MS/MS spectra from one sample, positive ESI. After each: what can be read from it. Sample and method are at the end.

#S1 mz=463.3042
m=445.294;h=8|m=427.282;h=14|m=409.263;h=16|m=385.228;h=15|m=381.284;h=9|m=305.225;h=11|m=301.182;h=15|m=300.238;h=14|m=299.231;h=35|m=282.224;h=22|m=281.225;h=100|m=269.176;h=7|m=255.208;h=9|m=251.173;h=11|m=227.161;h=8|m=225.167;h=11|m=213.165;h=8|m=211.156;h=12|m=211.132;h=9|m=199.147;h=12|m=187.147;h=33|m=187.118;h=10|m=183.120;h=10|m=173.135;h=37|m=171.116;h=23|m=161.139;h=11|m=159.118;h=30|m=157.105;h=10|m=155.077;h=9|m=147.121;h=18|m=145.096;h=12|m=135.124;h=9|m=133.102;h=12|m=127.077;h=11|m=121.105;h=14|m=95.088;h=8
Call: Best ion formula, uncertain: C27H43O6+. RT 271 s.
Assigned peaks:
  133.102 C10H13+
  159.118 C12H15+
  171.116 C13H15+
  187.147 C14H19+
  199.147 C15H19+
  211.132 C12H19O3+
  213.165 C16H21+
  269.176 C15H25O4+ loss of C12H18O2
  281.225 C21H29+ loss of C6H14O6
  301.182 C19H25O3+ loss of C8H18O3
  409.263 C23H37O6+ loss of C4H6
  427.282 C27H39O4+ loss of 2 H2O
  445.294 C27H41O5+ loss of H2O

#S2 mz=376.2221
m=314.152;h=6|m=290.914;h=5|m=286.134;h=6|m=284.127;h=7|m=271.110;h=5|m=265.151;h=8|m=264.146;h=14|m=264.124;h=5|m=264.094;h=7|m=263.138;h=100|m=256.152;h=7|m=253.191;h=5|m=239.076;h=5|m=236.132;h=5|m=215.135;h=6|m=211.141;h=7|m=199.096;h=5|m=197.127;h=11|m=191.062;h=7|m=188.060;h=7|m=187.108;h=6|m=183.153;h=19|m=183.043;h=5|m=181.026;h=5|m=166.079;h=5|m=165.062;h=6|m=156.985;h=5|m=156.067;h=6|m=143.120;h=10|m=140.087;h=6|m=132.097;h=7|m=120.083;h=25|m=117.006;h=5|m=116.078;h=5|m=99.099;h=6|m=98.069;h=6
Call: Best ion formula, uncertain: C20H30N3O4+. RT 189 s.
Possible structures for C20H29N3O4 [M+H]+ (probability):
  Ile-Pro-Phe, CCC(C)C(N)C(=O)N1CCCC1C(=O)NC(Cc1ccccc1)C(=O)O: 0.39
  Leu-Pro-Phe, CC(C)CC(N)C(=O)N1CCCC1C(=O)NC(Cc1ccccc1)C(=O)O: 0.04
  something else: 0.57
Assigned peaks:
  143.120 C7H15N2O+
  156.067 C7H10NO3+
  181.026 C7H5N2O4+ loss of C13H25N
  187.108 C8H15N2O3+ loss of C12H15NO
  191.062 C13H7N2+ loss of C7H23NO4
  253.191 C14H25N2O2+ loss of C6H5NO2
  263.138 C14H19N2O3+ loss of C6H11NO
  264.124 C14H18NO4+ loss of C6H12N2
  284.127 C17H18NO3+ loss of C3H12N2O
  314.152 C17H20N3O3+ loss of C3H10O

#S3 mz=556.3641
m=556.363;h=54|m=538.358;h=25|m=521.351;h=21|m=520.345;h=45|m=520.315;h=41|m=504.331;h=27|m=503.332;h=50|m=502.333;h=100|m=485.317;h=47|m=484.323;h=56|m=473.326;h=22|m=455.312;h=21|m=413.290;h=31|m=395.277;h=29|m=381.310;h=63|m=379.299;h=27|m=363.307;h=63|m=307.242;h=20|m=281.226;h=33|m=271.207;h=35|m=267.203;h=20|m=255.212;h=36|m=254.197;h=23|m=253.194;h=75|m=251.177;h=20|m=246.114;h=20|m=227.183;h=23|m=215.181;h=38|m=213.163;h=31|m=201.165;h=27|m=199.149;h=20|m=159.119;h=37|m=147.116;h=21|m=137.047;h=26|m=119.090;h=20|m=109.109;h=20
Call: Mass differences fit H2O to 538.358, 2 H2O to 520.345, 3 H2O to 502.333. Formula candidates: C30H54NO6S+, score 0.11. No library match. RT 273 s.

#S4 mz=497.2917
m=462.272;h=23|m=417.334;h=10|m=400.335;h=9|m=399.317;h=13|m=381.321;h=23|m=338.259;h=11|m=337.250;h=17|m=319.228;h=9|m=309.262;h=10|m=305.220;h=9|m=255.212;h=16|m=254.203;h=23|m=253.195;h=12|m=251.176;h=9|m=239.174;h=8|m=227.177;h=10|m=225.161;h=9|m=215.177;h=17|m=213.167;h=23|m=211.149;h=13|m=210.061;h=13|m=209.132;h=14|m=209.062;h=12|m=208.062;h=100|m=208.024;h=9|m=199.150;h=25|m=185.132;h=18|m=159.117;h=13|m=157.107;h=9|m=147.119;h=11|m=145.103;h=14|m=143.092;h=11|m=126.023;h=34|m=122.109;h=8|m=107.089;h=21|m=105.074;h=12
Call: The ion is C27H45O6S+. A better scan would help confirm this. RT 267 s.

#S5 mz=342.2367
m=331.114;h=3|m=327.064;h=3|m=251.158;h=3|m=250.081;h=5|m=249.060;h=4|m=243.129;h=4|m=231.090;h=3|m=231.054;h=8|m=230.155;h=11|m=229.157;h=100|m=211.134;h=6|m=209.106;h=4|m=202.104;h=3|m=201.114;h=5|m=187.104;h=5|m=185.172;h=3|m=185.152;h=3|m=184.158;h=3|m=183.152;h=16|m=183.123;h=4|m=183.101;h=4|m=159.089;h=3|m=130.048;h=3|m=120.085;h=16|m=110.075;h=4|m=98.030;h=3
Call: Tentatively diprotin A, CCC(C)C(N)C(=O)N1CCCC1C(=O)NC(C(=O)O)C(C)CC or a related isomer (C17H31N3O4, [M+H]+). A better scan would help confirm this. RT 176 s.
Possible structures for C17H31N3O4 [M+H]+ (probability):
  diprotin A, CCC(C)C(N)C(=O)N1CCCC1C(=O)NC(C(=O)O)C(C)CC: 0.36
  CCC(C)C(N)C(=O)N1CCC(C(=O)NC(C(=O)O)C(C)C)CC1: 0.04
  Ile-Pro-Leu, CCC(C)C(N)C(=O)N1CCCC1C(=O)NC(CC(C)C)C(=O)O: 0.03
  Leu-Pro-Ile, CCC(C)C(NC(=O)C1CCCN1C(=O)C(N)CC(C)C)C(=O)O: 0.03
  something else: 0.54
Assigned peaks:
  201.114 C10H17O4+ loss of C7H15N3
  211.134 C12H19O3+ loss of C5H13N3O
  230.155 C15H20NO+ loss of C2H12N2O3

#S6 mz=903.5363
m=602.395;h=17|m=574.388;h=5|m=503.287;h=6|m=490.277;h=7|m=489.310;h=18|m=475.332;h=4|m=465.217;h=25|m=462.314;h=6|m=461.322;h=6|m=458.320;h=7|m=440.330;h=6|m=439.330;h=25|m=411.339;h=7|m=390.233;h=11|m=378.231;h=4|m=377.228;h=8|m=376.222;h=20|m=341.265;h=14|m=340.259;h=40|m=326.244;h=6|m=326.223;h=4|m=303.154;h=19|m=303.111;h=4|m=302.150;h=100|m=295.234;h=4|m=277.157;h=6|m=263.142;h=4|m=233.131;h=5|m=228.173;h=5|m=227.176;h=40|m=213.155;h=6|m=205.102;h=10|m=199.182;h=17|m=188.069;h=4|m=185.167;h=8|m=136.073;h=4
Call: Best ion formula, uncertain: C48H71N8O9+. RT 253 s.
Assigned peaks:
  185.167 C10H21N2O+
  199.182 C11H23N2O+
  205.102 C16H13+
  233.131 C13H17N2O2+
  263.142 C14H19N2O3+
  302.150 C16H20N3O3+
  326.223 C20H28N3O+
  326.244 C17H32N3O3+

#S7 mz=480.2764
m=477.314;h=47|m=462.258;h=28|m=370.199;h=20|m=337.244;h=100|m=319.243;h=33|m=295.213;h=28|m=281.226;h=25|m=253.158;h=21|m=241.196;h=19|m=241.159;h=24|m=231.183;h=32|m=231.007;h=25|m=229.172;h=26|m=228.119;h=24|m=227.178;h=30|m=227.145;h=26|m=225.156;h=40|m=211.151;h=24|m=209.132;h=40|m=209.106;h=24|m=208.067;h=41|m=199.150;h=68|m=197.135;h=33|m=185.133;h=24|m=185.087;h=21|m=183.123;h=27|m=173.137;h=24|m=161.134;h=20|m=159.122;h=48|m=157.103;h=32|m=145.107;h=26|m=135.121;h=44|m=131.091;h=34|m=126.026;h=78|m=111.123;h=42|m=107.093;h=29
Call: Best ion formula, uncertain: C26H42NO5S+. Likely class: Steroids and steroid derivatives. RT 261 s.
Assigned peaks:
  131.091 C7H15S+
  159.122 C9H19S+
  161.134 C12H17+
  173.137 C10H21S+
  185.133 C14H17+
  197.135 C12H21S+
  199.150 C15H19+
  209.132 C16H17+
  211.151 C13H23S+
  227.145 C16H19O+
  241.159 C17H21O+
  241.196 C18H25+
  253.158 C18H21O+
  281.226 C21H29+ loss of C5H13NO5S
  319.243 C24H31+ loss of C2H11NO5S
  337.244 C17H37O4S+ loss of C9H5NO

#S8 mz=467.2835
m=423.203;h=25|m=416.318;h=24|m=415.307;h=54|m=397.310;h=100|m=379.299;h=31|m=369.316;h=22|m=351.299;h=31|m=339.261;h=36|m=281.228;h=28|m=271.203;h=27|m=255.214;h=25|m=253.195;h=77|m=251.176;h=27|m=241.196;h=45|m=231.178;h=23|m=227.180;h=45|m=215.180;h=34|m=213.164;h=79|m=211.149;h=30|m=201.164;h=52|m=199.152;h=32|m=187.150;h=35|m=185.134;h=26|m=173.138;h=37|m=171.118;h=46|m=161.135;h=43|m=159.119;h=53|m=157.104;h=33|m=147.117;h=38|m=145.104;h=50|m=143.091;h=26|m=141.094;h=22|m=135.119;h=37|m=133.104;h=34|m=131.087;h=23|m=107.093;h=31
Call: Low-mass fragments fit 171.118 C13H15+, 131.087 C10H11+. Formula: undetermined. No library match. RT 277 s.

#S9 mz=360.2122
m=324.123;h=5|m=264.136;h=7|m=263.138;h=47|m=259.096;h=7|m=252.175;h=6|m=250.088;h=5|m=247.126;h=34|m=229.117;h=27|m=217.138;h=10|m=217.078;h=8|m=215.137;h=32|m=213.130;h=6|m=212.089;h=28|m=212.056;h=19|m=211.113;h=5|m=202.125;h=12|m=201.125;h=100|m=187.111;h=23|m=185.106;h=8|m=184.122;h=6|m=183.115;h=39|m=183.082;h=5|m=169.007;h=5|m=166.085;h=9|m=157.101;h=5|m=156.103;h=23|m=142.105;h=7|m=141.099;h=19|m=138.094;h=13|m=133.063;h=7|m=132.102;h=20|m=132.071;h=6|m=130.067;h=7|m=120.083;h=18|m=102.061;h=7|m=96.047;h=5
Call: Best ion formula, uncertain: C16H30N3O6+. RT 174 s.
Possible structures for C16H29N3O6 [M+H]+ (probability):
  Asp-Ile-Leu, CCC(C)C(NC(=O)C(N)CC(=O)O)C(=O)NC(CC(C)C)C(=O)O: 0.10
  Leu-Asp-Leu, CC(C)CC(N)C(=O)NC(CC(=O)O)C(=O)NC(CC(C)C)C(=O)O: 0.10
  Asp-Leu-Leu, CC(C)CC(NC(=O)C(CC(C)C)NC(=O)C(N)CC(=O)O)C(=O)O: 0.08
  Asp-Ile-Ile, CCC(C)C(NC(=O)C(NC(=O)C(N)CC(=O)O)C(C)CC)C(=O)O: 0.08
  Leu-Asp-Ile, CCC(C)C(NC(=O)C(CC(=O)O)NC(=O)C(N)CC(C)C)C(=O)O: 0.03
  something else: 0.61
Assigned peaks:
  132.102 C6H14NO2+
  156.103 C8H14NO2+
  157.101 C12H13+
  166.085 C9H12NO2+ loss of C7H18N2O4
  183.082 C13H11O+ loss of C3H19N3O5
  183.115 C9H15N2O2+ loss of C7H15NO4
  201.125 C9H17N2O3+ loss of C7H13NO3
  202.125 C13H16NO+ loss of C3H14N2O5
  211.113 C15H15O+ loss of CH15N3O5
  212.089 C5H14N3O6+ loss of C11H16
  213.130 C15H17O+ loss of CH13N3O5
  229.117 C10H17N2O4+ loss of C6H13NO2
  264.136 C13H18N3O3+ loss of C3H12O3

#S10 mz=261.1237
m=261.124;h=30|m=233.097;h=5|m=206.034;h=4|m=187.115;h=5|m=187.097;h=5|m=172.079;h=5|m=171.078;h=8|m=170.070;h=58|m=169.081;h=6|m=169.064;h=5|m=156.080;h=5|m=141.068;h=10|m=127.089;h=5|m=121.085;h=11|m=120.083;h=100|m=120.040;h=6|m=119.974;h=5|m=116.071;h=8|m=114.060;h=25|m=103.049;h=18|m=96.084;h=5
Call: C14H17N2O3+; most likely C14H16N2O3 as [M+H]+. No structure assigned. Some main peaks are unassigned, so the spectrum may be mixed. RT 156 s.

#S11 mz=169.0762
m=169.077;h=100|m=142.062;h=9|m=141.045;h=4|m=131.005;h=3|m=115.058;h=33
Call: The ion is C11H9N2+. A better scan would help confirm this. RT 153 s.

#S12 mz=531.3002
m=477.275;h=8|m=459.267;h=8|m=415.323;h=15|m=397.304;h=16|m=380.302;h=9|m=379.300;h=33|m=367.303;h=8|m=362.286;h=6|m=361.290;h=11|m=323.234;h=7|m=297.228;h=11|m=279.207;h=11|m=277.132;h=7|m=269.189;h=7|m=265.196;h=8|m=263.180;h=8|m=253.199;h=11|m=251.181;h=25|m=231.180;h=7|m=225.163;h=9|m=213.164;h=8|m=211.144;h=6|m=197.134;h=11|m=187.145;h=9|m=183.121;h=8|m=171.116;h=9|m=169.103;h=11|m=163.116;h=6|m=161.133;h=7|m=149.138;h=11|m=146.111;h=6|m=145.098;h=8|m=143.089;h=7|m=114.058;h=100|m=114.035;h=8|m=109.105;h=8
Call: Best ion formula, uncertain: C27H47O8S+. A better scan would help confirm this. Some main peaks are unassigned, so the spectrum may be mixed. RT 273 s.

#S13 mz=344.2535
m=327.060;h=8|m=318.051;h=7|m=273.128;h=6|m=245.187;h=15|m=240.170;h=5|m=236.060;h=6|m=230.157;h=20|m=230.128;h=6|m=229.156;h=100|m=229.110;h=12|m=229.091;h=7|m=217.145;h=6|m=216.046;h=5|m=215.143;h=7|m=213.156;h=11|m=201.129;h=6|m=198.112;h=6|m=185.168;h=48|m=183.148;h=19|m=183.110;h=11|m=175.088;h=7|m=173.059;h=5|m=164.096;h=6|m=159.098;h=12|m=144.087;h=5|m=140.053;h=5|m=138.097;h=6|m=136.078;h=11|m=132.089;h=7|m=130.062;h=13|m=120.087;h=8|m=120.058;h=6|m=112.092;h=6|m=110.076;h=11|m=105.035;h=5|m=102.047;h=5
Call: Best ion formula, uncertain: C17H34N3O4+. A better scan would help confirm this. RT 184 s.
Possible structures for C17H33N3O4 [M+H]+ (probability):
  Leu-Val-Ile, CCC(C)C(NC(=O)C(NC(=O)C(N)CC(C)C)C(C)C)C(=O)O: 0.11
  Ile-Val-Ile, CCC(C)C(N)C(=O)NC(C(=O)NC(C(=O)O)C(C)CC)C(C)C: 0.08
  Ile-Val-Leu, CCC(C)C(N)C(=O)NC(C(=O)NC(CC(C)C)C(=O)O)C(C)C: 0.06
  Leu-Val-Leu, CC(C)CC(N)C(=O)NC(C(=O)NC(CC(C)C)C(=O)O)C(C)C: 0.05
  Val-Ile-Ile, CCC(C)C(NC(=O)C(NC(=O)C(N)C(C)C)C(C)CC)C(=O)O: 0.04
  something else: 0.66
Assigned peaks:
  105.035 C7H5O+
  130.062 C4H8N3O2+
  175.088 C10H11N2O+ loss of C7H23NO3
  183.148 C10H19N2O+ loss of C7H15NO3
  198.112 C10H16NO3+ loss of C7H18N2O
  201.129 C14H17O+ loss of C3H17N3O3
  215.143 C15H19O+ loss of C2H15N3O3
  217.145 C11H21O4+ loss of C6H13N3
  229.156 C11H21N2O3+ loss of C6H13NO
  240.170 C12H22N3O2+ loss of C5H12O2
  245.187 C12H25N2O3+ loss of C5H9NO

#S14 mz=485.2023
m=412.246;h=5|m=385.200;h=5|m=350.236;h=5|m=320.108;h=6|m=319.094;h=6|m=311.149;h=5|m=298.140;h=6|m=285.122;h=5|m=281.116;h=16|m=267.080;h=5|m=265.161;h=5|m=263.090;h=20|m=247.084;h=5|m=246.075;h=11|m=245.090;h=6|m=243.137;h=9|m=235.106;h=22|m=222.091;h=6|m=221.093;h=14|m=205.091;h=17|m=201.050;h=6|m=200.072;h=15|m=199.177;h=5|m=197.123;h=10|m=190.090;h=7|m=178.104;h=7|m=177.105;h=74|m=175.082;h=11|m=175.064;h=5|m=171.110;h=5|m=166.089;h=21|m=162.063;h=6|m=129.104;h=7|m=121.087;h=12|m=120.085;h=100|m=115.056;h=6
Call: C24H29N4O7+; most likely C24H28N4O7 as [M+H]+. No structure assigned. Some main peaks are unassigned, so the spectrum may be mixed. RT 200 s.

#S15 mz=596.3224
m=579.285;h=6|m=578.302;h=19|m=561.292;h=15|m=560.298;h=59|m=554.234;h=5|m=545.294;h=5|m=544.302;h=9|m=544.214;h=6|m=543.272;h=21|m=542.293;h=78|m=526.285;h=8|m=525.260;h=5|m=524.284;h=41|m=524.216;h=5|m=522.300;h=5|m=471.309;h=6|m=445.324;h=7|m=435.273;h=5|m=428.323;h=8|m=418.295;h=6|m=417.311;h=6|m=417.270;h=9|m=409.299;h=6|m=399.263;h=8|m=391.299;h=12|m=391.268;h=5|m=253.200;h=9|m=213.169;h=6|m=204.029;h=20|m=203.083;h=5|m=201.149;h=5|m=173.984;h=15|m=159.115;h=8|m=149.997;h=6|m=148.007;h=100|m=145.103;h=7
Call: [M+Na]+ of C29H51NO8S; probably CC(CCC(O)C(C)C(=O)NCCS(=O)(=O)O)C1CCC2C3C(O)CC4CC(O)CCC4(C)C3CC(O)C12C or a near isomer. RT 266 s.
Possible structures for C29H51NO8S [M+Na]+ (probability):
  CC(CCC(O)C(C)C(=O)NCCS(=O)(=O)O)C1CCC2C3C(O)CC4CC(O)CCC4(C)C3CC(O)C12C: 0.26
  something else: 0.74
Assigned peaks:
  148.007 C4H6NO3S+
  173.984 C3H5NNaO4S+
  201.149 C11H21O3+
  213.169 C13H25S+
  253.200 C16H29S+
  417.270 C22H41O5S+ loss of C7H10NNaO3
  428.323 C24H46NO3S+ loss of C5H5NaO5

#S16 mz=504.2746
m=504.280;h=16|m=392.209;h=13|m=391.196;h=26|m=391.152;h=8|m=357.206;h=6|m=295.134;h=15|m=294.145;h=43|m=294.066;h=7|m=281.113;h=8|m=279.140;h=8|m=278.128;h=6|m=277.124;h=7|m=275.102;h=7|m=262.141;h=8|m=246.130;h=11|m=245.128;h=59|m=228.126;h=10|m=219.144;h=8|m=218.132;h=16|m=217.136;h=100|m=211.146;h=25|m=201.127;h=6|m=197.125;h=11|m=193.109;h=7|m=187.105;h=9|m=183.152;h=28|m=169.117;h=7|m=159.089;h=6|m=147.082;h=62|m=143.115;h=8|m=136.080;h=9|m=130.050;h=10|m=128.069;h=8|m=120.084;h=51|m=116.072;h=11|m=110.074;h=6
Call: Low-mass fragments fit 130.050 C5H8NO3+, 116.072 C5H10NO2+. Formula: undetermined. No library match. RT 181 s.

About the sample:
Source given for the study: animalia
Instrument: maXis
Preparation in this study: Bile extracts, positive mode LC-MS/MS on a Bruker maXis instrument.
Material: bile
Method: positive mode LC-MS/MS, maXis
Dataset: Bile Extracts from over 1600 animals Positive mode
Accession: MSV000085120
